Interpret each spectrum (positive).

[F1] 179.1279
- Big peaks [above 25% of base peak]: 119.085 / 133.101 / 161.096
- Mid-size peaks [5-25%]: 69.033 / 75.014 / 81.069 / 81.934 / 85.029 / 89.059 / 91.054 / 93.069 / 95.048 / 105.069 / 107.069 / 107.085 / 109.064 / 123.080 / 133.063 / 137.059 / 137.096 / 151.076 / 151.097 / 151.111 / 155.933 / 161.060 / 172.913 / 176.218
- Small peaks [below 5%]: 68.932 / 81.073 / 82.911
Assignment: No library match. No formula scored well. Fragments with one fitting formula: 151.097 C7H11N4+. RT = 2.7 min

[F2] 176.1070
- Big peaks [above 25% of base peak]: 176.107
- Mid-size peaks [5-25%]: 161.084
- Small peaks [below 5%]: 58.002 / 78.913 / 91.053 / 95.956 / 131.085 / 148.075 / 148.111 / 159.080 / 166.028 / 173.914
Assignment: Likely formula C11H13NO ([M+H]+, ion C11H14NO+). Estimated probability 0.72. RT = 2.8 min.
Peak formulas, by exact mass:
  176.107 = C11H14NO+ (precursor)
  161.084 = C10H11NO+•
  159.080 = C11H11O+ (loss of NH3)
  148.075 = C9H10NO+ (loss of C2H4)
  131.085 = C10H11+ (loss of CH3NO)
  91.053 = C7H7+ (loss of C4H7NO)

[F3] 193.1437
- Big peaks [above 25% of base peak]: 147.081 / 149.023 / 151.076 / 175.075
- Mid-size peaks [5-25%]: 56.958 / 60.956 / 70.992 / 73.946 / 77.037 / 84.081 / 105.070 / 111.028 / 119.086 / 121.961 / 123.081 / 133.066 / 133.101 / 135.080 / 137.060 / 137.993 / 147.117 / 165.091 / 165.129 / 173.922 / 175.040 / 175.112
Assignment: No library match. No formula scored well. Fragments with one fitting formula: 84.081 C5H10N+. RT = 4.5 min

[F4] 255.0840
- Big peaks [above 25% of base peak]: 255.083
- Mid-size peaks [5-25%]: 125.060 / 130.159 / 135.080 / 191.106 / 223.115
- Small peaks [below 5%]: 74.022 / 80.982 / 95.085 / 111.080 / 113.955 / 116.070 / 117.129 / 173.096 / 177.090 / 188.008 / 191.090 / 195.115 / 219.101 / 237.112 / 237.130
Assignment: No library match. No formula scored well. Fragments with one fitting formula: 125.060 C7H9O2+, 116.070 C5H10NO2+, 111.080 C7H11O+. RT = 5.8 min

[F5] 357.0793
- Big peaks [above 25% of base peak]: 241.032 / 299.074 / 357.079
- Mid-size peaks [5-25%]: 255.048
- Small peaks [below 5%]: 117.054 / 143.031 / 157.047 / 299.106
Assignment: Likely formula C13H18O10 ([M+Na]+, ion C13H18NaO10+). Estimated probability 0.80. RT = 6.0 min.
Peak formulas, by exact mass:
  357.079 = C13H18NaO10+ (precursor)
  299.074 = C11H16NaO8+ (loss of C2H2O2)
  255.048 = C9H12NaO7+
  241.032 = C8H10NaO7+
  157.047 = C5H10NaO4+
  143.031 = C4H8NaO4+
  117.054 = C5H9O3+

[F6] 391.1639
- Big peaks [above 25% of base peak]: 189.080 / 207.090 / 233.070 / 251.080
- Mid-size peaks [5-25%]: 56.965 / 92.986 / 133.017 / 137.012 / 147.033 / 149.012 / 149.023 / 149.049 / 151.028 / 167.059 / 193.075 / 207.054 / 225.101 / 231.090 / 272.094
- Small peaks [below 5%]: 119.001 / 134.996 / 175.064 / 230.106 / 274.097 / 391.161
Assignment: Likely calcium adduct ion: CaC16H31O8+. Estimated probability 0.86. RT = 7.3 min

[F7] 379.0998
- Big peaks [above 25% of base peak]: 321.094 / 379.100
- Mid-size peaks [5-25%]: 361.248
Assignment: Tentative composition C16H20NaO9+. Estimated probability 0.83. RT = 8.3 min.
Peak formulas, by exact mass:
  379.100 = C16H20NaO9+ (precursor)
  321.094 = C14H18NaO7+ (loss of C2H2O2)

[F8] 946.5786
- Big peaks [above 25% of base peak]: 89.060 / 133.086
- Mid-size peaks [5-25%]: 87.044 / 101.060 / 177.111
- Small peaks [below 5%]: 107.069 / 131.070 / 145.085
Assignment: Likely formula C41H84O22 ([M+NH4]+, ion C41H88NO22+). Estimated probability 0.74. RT = 8.5 min.
Peak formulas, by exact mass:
  177.111 = C8H17O4+
  133.086 = C6H13O3+
  131.070 = C6H11O3+
  107.069 = C4H11O3+
  101.060 = C5H9O2+
  89.060 = C4H9O2+
  87.044 = C4H7O2+

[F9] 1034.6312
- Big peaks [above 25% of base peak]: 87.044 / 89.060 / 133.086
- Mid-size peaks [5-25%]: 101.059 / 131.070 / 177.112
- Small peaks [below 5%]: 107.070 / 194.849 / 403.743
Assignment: Likely formula C45H92O24 ([M+NH4]+, ion C45H96NO24+). Estimated probability 0.75. RT = 8.9 min.
Possible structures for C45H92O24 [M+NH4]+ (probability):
  OCCOCCOCCOCCOCCOCCOCCOCC(COCCOCCOCCOCCOCCOCCOCCO)OCCOCCOCCOCCOCCOCCOCCO, p=50%
  something else, p=50%
Peak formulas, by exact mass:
  177.112 = C8H17O4+
  133.086 = C6H13O3+
  131.070 = C6H11O3+
  107.070 = C4H11O3+
  101.059 = C5H9O2+
  89.060 = C4H9O2+
  87.044 = C4H7O2+

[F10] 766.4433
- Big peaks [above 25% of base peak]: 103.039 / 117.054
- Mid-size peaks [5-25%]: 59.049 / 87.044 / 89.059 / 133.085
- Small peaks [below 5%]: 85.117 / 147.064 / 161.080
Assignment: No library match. No formula scored well. Fragments with one fitting formula: 117.054 C5H9O3+, 103.039 C4H7O3+, 89.059 C4H9O2+, 87.044 C4H7O2+, 59.049 C3H7O+. RT = 9.1 min

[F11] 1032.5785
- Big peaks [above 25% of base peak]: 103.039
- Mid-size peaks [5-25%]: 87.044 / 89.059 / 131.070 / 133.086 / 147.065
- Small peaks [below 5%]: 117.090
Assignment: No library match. No formula scored well. Fragments with one fitting formula: 147.065 C6H11O4+, 133.086 C6H13O3+, 131.070 C6H11O3+, 103.039 C4H7O3+, 89.059 C4H9O2+, 87.044 C4H7O2+. Commonly read as 89.059 (polyethylene glycol unit), though other structures fit. RT = 9.6 min

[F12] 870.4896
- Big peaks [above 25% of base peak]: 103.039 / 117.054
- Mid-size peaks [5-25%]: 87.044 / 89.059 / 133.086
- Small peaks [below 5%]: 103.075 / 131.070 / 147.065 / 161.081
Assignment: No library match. No formula scored well. Fragments with one fitting formula: 133.086 C6H13O3+, 117.054 C5H9O3+, 103.039 C4H7O3+, 89.059 C4H9O2+, 87.044 C4H7O2+. RT = 9.8 min

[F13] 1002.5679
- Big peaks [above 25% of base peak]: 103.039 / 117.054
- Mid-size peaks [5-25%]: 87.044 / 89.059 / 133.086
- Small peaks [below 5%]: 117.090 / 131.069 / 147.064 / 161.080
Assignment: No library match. No formula scored well. Fragments with one fitting formula: 133.086 C6H13O3+, 117.054 C5H9O3+, 103.039 C4H7O3+, 89.059 C4H9O2+, 87.044 C4H7O2+. RT = 10.3 min

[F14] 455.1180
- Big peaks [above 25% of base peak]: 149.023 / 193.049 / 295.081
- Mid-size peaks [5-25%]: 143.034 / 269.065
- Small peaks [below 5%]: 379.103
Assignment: Likely formula C20H22O12 ([M+H]+, ion C20H23O12+). Estimated probability 0.73. RT = 10.4 min.
Peak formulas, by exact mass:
  295.081 = C14H15O7+
  269.065 = C12H13O7+
  193.049 = C10H9O4+
  149.023 = C8H5O3+
  143.034 = C6H7O4+

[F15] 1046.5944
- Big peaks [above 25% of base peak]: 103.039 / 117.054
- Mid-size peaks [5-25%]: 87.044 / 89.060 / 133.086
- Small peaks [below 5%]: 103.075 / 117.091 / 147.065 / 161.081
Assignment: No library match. No formula scored well. Fragments with one fitting formula: 133.086 C6H13O3+, 117.054 C5H9O3+, 103.039 C4H7O3+, 89.060 C4H9O2+, 87.044 C4H7O2+. RT = 10.5 min

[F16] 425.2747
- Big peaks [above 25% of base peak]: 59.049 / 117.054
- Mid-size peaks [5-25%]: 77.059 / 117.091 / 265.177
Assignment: Likely formula C20H40O9 ([M+H]+, ion C20H41O9+). Estimated probability 0.75. RT = 10.7 min.
Possible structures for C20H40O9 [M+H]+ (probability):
  CC(O)COC(C)COC(C)COC(C)COC(C)COC(C)COCC(=O)O (in silico), p=8%
  CC(CO)OCC(C)OCC(C)OCC(C)OCC(C)OCC(C)OCC(=O)O (in silico), p=7%
  CC(O)COC(C)COC(C)COC(C)COC(C)COC(C)COC(=O)CO (in silico), p=3%
  COC(C)COC(C)COC(C)COC(=O)OCC(C)OCC(C)OCC(C)O, p=3%
  something else, p=79%
Peak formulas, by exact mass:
  117.091 = C6H13O2+
  117.054 = C5H9O3+
  77.059 = C3H9O2+
  59.049 = C3H7O+

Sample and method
Source given for the study: environmental samples
MS platform: Q Exactive
Preparation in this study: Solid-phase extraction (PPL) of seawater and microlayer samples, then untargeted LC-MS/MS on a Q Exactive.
Setting: seaspray mesocosm
Material: filter
Extract: solid-phase extraction (PPL)
Study: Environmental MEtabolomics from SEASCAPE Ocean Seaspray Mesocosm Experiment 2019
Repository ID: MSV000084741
